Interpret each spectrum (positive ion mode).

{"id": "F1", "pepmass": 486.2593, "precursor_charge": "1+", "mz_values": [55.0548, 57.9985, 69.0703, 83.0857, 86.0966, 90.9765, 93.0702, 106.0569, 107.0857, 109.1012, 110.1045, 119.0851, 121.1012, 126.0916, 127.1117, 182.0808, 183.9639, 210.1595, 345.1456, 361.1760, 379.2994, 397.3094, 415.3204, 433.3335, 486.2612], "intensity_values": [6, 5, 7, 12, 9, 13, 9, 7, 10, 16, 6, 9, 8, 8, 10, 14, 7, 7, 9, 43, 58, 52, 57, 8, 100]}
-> Tentative composition C26H36N3O6+. A better scan would help confirm this. Retention time: 4.5 min.

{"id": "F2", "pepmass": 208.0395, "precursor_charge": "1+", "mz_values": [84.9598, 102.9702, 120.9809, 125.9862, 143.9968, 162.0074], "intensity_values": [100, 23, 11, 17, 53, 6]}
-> Likely calcium adduct ion: CaC7H10N3O2+. Retention time: 4.4 min.

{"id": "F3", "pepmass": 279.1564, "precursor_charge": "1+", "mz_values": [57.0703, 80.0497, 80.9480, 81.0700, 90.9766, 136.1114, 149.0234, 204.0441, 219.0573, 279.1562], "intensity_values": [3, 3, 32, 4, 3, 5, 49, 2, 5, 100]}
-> Low-mass fragments fit 136.1114 C9H14N+, 81.0700 C6H9+, 80.0497 C5H6N+, 57.0703 C4H9+. No formula scored well. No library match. Retention time: 4.4 min.

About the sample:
Sample origin: Homo sapiens
Instrument: Q Exactive
Treatment: stored in buffer
Material: stool
Method: C18 RP UHPLC positive, Q Exactive
Dataset: Neurogerm Core buffer-stored samples.
